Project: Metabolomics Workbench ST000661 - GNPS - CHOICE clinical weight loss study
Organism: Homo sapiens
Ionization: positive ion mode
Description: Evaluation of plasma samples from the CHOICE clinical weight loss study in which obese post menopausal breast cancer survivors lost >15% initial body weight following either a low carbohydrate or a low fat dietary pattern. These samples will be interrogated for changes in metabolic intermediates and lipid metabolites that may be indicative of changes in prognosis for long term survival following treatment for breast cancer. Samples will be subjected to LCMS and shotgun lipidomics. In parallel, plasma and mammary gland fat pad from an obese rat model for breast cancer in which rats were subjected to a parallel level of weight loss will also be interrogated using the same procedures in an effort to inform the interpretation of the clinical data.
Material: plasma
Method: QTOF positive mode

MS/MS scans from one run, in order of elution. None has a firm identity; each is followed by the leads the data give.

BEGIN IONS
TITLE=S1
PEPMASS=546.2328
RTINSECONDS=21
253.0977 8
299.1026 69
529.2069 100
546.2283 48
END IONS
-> Neutral losses: NH3 to 529.2069. Formula candidates: C20H40N3O12S+ (88% of fragment height). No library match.

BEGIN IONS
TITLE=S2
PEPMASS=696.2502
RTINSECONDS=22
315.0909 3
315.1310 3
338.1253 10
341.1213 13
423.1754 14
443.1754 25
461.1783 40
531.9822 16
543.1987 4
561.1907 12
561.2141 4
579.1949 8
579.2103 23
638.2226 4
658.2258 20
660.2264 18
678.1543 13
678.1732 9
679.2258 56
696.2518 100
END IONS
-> Neutral losses: NH3 to 679.2258. Formula: undetermined. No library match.

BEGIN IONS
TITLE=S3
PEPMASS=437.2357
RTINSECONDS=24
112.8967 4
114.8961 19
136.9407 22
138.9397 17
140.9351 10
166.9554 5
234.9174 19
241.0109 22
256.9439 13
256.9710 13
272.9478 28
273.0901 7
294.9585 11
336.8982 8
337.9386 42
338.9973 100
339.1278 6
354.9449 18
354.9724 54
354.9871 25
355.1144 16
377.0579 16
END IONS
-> Ion formula C18H38NaO10+; adduct and structure open. Another ion of the same compound would help confirm this.

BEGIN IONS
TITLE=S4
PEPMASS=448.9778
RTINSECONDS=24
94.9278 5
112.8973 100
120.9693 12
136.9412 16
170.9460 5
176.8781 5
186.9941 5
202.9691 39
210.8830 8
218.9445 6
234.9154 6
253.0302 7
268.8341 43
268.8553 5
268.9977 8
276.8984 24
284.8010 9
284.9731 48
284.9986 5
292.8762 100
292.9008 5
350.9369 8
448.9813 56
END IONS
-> Reads as inorganic or metal-containing ion.

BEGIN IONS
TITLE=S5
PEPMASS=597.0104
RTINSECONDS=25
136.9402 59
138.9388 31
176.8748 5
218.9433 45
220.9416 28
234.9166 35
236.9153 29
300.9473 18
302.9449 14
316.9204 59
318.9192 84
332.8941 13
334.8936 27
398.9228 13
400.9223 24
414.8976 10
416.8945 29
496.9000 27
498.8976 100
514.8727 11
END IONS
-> Reads as inorganic or metal-containing ion.

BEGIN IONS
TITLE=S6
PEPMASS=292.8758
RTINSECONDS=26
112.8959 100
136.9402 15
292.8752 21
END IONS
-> Likely salt cluster ion: C2H6O6ClPNaK2+.

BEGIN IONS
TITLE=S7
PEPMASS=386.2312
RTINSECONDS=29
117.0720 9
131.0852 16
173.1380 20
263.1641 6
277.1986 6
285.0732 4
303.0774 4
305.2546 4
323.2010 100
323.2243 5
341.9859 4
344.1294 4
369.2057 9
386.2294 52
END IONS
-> Low-mass fragments fit 131.0852 C10H11+. Formula candidates: C23H32NO4+ (40% of fragment height). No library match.

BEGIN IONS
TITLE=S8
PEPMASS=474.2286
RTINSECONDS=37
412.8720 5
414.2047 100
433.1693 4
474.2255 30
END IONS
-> Formula candidates: C29H32NO5+ (44% of fragment height). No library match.

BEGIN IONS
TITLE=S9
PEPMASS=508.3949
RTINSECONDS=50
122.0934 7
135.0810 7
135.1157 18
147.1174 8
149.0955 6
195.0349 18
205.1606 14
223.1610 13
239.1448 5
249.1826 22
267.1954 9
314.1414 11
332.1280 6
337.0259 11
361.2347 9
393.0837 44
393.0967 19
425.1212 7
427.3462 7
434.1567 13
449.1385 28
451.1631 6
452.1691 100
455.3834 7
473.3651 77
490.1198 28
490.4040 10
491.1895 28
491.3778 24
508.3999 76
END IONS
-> Low-mass fragments fit 147.1174 C11H15+, 135.0810 C9H11O+. Formula: undetermined. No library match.

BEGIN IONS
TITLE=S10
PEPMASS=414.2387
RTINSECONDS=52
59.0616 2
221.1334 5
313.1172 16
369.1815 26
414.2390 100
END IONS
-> Ion formula probably C23H32N3O4+.
Fragment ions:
414.2390 C23H32N3O4+ (precursor)
369.1815 C21H25N2O4+
313.1172 C17H17N2O4+
221.1334 C17H17+

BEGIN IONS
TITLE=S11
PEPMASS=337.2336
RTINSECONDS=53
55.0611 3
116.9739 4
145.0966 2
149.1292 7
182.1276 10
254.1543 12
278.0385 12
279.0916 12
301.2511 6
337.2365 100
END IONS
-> Ion formula probably C18H34NaO4+. Another ion of the same compound would help confirm this.

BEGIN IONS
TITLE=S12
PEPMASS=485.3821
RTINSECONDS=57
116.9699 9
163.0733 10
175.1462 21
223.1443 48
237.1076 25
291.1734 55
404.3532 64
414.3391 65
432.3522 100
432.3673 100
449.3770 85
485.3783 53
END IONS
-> Ion formula probably C28H53O6+. Another ion of the same compound would help confirm this.

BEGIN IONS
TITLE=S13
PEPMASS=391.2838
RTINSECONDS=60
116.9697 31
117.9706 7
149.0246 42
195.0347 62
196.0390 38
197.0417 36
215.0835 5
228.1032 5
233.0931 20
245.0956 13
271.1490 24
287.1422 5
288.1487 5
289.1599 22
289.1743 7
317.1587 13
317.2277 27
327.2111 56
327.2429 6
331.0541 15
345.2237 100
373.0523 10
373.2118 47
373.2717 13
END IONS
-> Ion formula probably C24H39O4+. Much of the strong signal is not assigned to this ion.

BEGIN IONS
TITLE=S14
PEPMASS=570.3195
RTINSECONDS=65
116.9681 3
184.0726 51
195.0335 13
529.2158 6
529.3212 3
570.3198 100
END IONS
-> Ion formula probably C29H49NO8P+. Class: Glycerophospholipids. A better scan would help confirm this.
Fragment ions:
570.3198 C29H49NO8P+ (precursor)
184.0726 C5H15NO4P+

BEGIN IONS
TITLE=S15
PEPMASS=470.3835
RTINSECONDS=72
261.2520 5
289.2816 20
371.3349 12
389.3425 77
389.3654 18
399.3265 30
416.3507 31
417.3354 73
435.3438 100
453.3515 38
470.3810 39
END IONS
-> Ion formula C27H52NO5+; adduct and structure open.
Fragment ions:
470.3810 C27H52NO5+ (precursor)
417.3354 C27H45O3+
416.3507 C27H46NO2+
399.3265 C27H43O2+
389.3654 C26H47NO+•
389.3425 C26H45O2+

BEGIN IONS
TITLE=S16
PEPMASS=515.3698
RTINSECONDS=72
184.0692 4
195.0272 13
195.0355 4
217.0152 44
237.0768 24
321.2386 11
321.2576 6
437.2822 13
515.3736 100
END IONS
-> Ion formula probably C30H52NaO5+. Another ion of the same compound would help confirm this.
